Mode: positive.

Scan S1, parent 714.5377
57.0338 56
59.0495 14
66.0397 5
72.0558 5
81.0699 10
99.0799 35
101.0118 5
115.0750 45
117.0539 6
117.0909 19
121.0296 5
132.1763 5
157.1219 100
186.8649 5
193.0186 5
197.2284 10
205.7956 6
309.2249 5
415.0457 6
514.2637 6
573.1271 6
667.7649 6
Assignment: Best ion formula, uncertain: C36H76NO12+. tR 10.0 min.
Annotated peaks: 157.1219 C9H17O2+; 117.0909 C6H13O2+; 117.0539 C5H9O3+; 115.0750 C6H11O2+; 99.0799 C6H11O+; 81.0699 C6H9+; 59.0495 C3H7O+; 57.0338 C3H5O+
Chance of each structure for C36H72O12 [M+NH4]+: C=CCOCC(C)OCC(C)OCC(C)OCC(C)OCC(C)OCC(C)OCC(C)OCC(C)OCC(C)OCC(C)OCC(C)O (in silico), p=0.14; not listed, p=0.86

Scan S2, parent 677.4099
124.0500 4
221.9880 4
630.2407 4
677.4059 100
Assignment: Best ion formula, uncertain: C32H62NaO13+. Another ion of the same compound would help confirm this. tR 9.7 min.

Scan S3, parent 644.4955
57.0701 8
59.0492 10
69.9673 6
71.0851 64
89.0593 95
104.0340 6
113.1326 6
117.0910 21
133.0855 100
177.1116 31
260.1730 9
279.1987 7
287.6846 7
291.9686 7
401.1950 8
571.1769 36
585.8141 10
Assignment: Tentatively CCCCCCCCCCCCOCCOCCOCCOCCOCCOCCOCCOCCOCCOCCO or a related isomer (C32H66O11, [M+NH4]+). Likely class: Organooxygen compounds. tR 10.0 min.
Annotated peaks: 177.1116 C8H17O4+; 133.0855 C6H13O3+; 117.0910 C6H13O2+; 113.1326 C8H17+; 89.0593 C4H9O2+; 71.0851 C5H11+; 59.0492 C3H7O+; 57.0701 C4H9+
Chance of each structure for C32H66O11 [M+NH4]+: CCCCCCCCCCCCOCCOCCOCCOCCOCCOCCOCCOCCOCCOCCO, p=0.63; not listed, p=0.37

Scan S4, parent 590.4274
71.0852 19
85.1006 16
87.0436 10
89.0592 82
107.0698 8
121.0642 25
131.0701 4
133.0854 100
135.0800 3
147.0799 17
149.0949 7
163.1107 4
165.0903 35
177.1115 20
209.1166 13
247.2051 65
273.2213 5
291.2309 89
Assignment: Tentatively CCCCCCCCCc1ccc(OCCOCCOCCOCCOCCOCCOCCOCCO)cc1 or a related isomer (C31H56O9, [M+NH4]+). Likely class: Phenol ethers. tR 9.9 min.
Annotated peaks: 291.2309 C19H31O2+; 273.2213 C19H29O+; 247.2051 C17H27O+; 209.1166 C12H17O3+; 165.0903 C10H13O2+; 163.1107 C11H15O+; 149.0949 C10H13O+; 147.0799 C10H11O+; 131.0701 C6H11O3+; 121.0642 C8H9O+; 107.0698 C4H11O3+; 87.0436 C4H7O2+; 85.1006 C6H13+; 71.0852 C5H11+
Chance of each structure for C31H56O9 [M+NH4]+: CCCCCCCCCc1ccc(OCCOCCOCCOCCOCCOCCOCCOCCO)cc1, p=0.30; CCCCCCC(C)(C)c1ccc(OCCOCCOCCOCCOCCOCCOCCOCCO)cc1, p=0.20; not listed, p=0.50

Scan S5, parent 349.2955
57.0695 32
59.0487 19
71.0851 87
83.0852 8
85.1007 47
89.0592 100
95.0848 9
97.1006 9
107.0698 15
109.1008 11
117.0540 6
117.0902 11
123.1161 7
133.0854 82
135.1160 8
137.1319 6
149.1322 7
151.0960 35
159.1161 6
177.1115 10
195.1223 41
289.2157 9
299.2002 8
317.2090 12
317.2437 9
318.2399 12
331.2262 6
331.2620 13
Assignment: Tentatively 2-[2-[2-(2-undecoxyethoxy)ethoxy]ethoxy]ethanol, CCCCCCCCCCCOCCOCCOCCOCCO or a related isomer (C19H40O5, [M+H]+). tR 9.8 min.
Annotated peaks: 195.1223 C8H19O5+; 159.1161 C12H15+; 151.0960 C6H15O4+; 149.1322 C11H17+; 137.1319 C10H17+; 135.1160 C10H15+; 123.1161 C9H15+; 117.0902 C6H13O2+; 117.0540 C5H9O3+; 109.1008 C8H13+; 107.0698 C4H11O3+; 97.1006 C7H13+; 95.0848 C7H11+; 85.1007 C6H13+; 83.0852 C6H11+; 71.0851 C5H11+; 59.0487 C3H7O+; 57.0695 C4H9+
Chance of each structure for C19H40O5 [M+H]+: 2-[2-[2-(2-undecoxyethoxy)ethoxy]ethoxy]ethanol, CCCCCCCCCCCOCCOCCOCCOCCO, p=0.68; not listed, p=0.32

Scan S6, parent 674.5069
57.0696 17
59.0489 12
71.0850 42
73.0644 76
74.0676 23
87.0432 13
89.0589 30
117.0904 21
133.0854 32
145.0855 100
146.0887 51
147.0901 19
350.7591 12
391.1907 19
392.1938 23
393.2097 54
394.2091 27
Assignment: Ion C33H72NO12+, likely [M+NH4]+ of C33H68O12; structure open. A better scan would help confirm this. tR 9.7 min.
Annotated peaks: 145.0855 C7H13O3+; 133.0854 C6H13O3+; 117.0904 C6H13O2+; 89.0589 C4H9O2+; 87.0432 C4H7O2+; 73.0644 C4H9O+; 71.0850 C5H11+; 59.0489 C3H7O+; 57.0696 C4H9+
Chance of each structure for C33H68O12 [M+NH4]+: CCCCCCCCCCCOCCOCCOCCOCCOCCOCCOCCOCCOCCOCCOCCO, p=0.24; CCCCCCCOCCOCCOCCOCCOCCOCCOCCOCCOCCOCCOCCOCCCC, p=0.05; CCCCCCOCCOCCOCCOCCOCCOCCOCCOCCOCCOCCOCCOCC(C)CC, p=0.04; CCCCCCOCCOCCOCCOCCOCCOCCOCCOCCOCCOCCOCCOCCCCC, p=0.03; not listed, p=0.64

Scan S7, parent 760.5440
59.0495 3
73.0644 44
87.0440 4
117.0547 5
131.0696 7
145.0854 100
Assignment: By mass alone: 145.0854 C7H13O3+, 131.0696 C6H11O3+, 117.0547 C5H9O3+, 73.0644 C4H9O+. No formula scored well. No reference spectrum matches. tR 9.6 min.

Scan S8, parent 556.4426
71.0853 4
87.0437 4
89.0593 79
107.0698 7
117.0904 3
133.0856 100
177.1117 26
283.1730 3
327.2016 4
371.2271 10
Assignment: [M+NH4]+ of C28H58O9; probably Octaethylene glycol monododecyl ether, CCCCCCCCCCCCOCCOCCOCCOCCOCCOCCOCCOCCO or a near isomer. tR 10.0 min.
Annotated peaks: 371.2271 C16H35O9+; 177.1117 C8H17O4+; 133.0856 C6H13O3+; 107.0698 C4H11O3+; 89.0593 C4H9O2+; 71.0853 C5H11+
Chance of each structure for C28H58O9 [M+NH4]+: Octaethylene glycol monododecyl ether, CCCCCCCCCCCCOCCOCCOCCOCCOCCOCCOCCOCCO, p=0.70; not listed, p=0.30

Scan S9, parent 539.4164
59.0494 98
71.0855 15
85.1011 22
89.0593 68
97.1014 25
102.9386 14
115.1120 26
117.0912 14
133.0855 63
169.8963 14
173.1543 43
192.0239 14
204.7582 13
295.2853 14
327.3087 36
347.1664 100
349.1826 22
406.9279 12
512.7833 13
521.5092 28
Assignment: Ion C28H59O9+, likely [M+H]+ of C28H58O9; structure open. tR 9.8 min.
Annotated peaks: 133.0855 C6H13O3+; 117.0912 C6H13O2+; 115.1120 C7H15O+; 97.1014 C7H13+; 89.0593 C4H9O2+; 85.1011 C6H13+; 71.0855 C5H11+; 59.0494 C3H7O+
Chance of each structure for C28H58O9 [M+H]+: Octaethylene glycol monododecyl ether, CCCCCCCCCCCCOCCOCCOCCOCCOCCOCCOCCOCCO, p=0.38; CCCCOCC(C)OCC(C)OCC(C)OCC(C)OCC(C)OCC(C)OCC(C)OCC(C)O, p=0.06; CCCCCCCCCCOCC(C)OCC(C)OCCOCCOCCOCCOCCOCCO, p=0.04; not listed, p=0.52

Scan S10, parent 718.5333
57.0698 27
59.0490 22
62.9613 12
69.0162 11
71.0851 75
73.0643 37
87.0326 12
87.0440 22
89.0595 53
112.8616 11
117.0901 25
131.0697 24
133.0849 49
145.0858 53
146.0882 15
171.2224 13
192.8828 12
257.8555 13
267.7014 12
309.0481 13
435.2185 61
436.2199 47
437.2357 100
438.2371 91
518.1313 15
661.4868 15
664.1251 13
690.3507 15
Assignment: Best ion formula, uncertain: C35H76NO13+. tR 9.7 min.

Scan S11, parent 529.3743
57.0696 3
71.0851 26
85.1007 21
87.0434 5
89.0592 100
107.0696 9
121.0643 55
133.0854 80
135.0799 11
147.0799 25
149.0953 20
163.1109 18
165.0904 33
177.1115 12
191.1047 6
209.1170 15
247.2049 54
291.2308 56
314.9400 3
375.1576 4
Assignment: Ion C29H53O8+, likely [M+H]+ of C29H52O8; structure open. tR 9.9 min.
Annotated peaks: 291.2308 C19H31O2+; 247.2049 C17H27O+; 209.1170 C12H17O3+; 165.0904 C10H13O2+; 163.1109 C11H15O+; 149.0953 C10H13O+; 147.0799 C10H11O+; 135.0799 C9H11O+; 121.0643 C8H9O+; 107.0696 C4H11O3+; 87.0434 C4H7O2+; 85.1007 C6H13+; 71.0851 C5H11+
Chance of each structure for C29H52O8 [M+H]+: CCCCCCCCCc1ccc(OCCOCCOCCOCCOCCOCCOCCO)cc1, p=0.22; CCCCCCC(C)(C)c1ccc(OCCOCCOCCOCCOCCOCCOCCO)cc1, p=0.15; not listed, p=0.63

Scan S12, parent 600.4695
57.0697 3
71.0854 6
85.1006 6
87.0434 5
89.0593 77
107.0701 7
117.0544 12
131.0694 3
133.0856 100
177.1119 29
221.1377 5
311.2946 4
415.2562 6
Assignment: [M+NH4]+ of C30H62O10; probably Polidocanol, CCCCCCCCCCCCOCCOCCOCCOCCOCCOCCOCCOCCOCCO or a near isomer. Likely class: Organooxygen compounds. tR 9.8 min.
Annotated peaks: 221.1377 C10H21O5+; 177.1119 C8H17O4+; 133.0856 C6H13O3+; 117.0544 C5H9O3+; 107.0701 C4H11O3+; 89.0593 C4H9O2+; 87.0434 C4H7O2+; 85.1006 C6H13+; 71.0854 C5H11+
Chance of each structure for C30H62O10 [M+NH4]+: Polidocanol, CCCCCCCCCCCCOCCOCCOCCOCCOCCOCCOCCOCCOCCO, p=0.84; not listed, p=0.16

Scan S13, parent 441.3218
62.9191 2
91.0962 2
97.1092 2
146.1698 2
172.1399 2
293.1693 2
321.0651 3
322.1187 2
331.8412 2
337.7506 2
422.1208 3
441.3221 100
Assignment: Best ion formula, uncertain: C25H45O6+. A better scan would help confirm this. tR 9.9 min.

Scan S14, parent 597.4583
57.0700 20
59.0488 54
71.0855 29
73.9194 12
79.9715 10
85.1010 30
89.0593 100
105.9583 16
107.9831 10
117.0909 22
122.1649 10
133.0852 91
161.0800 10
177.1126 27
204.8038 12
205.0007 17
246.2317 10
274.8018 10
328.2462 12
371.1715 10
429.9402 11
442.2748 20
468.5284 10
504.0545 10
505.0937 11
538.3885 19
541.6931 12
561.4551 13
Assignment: Ion C31H65O10+, likely [M+H]+ of C31H64O10; structure open. Likely class: Organooxygen compounds. tR 10.1 min.
Annotated peaks: 161.0800 C7H13O4+; 133.0852 C6H13O3+; 117.0909 C6H13O2+; 89.0593 C4H9O2+; 85.1010 C6H13+; 71.0855 C5H11+; 59.0488 C3H7O+; 57.0700 C4H9+
Chance of each structure for C31H64O10 [M+H]+: CCCCCCCCCCCCCOCCOCCOCCOCCOCCOCCOCCOCCOCCO, p=0.38; not listed, p=0.62

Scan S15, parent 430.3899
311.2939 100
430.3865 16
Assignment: Ion formula C25H52NO4+; adduct and structure open. A better scan would help confirm this. tR 9.6 min.
Annotated peaks: 430.3865 precursor; 311.2939 C20H39O2+

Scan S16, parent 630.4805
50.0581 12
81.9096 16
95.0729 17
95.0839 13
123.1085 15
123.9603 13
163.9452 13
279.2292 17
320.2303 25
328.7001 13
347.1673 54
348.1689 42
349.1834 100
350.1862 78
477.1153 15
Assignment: Ion formula C31H68NO11+; adduct and structure open. A better scan would help confirm this. tR 9.7 min.

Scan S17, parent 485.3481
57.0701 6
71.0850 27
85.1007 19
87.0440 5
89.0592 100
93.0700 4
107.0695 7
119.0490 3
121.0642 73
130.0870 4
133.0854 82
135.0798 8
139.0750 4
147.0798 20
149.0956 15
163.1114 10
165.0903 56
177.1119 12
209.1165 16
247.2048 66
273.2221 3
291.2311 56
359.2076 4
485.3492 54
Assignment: Candidate ion formulas, none certain: C27H49O7+ 0.89. Top candidate: [M+H]+ of C27H48O7. Under C27H49O7+: peaks explained: 291.2311 C19H31O2+, 247.2048 C17H27O+, 209.1165 C12H17O3+, 165.0903 C10H13O2+, 163.1114 C11H15O+, 149.0956 C10H13O+, 147.0798 C10H11O+, 135.0798 C9H11O+, 121.0642 C8H9O+, 107.0695 C4H11O3+, 87.0440 C4H7O2+, 85.1007 C6H13+, 71.0850 C5H11+, 57.0701 C4H9+. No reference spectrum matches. tR 9.9 min.

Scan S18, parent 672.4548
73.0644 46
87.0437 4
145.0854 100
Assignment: Ion C32H66NO13+, likely [M+NH4]+ of C32H62O13; structure open. tR 9.7 min.
Annotated peaks: 145.0854 C7H13O3+; 87.0437 C4H7O2+; 73.0644 C4H9O+

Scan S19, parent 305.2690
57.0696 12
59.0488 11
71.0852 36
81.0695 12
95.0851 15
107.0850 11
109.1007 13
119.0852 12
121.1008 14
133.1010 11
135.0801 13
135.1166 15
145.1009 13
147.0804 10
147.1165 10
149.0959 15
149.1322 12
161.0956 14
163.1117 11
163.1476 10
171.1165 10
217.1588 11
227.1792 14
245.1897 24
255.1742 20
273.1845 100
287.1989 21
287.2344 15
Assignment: Ion C17H37O4+, likely [M+H]+ of C17H36O4; structure open. tR 9.8 min.

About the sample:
Source given for the study: environmental samples
Acquired on: LTQ Orbitrap Elite
Study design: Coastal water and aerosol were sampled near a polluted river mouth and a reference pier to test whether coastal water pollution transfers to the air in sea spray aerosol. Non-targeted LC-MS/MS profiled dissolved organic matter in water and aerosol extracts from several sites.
Latitude and longitude as deposited: 32.55 N, 117.08 W
Material: seawater or river water
Method: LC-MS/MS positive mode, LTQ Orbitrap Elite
Setting: river water (Tijuana River)
Extract: PPL solid-phase extraction
Site: Tijuana River
Dataset: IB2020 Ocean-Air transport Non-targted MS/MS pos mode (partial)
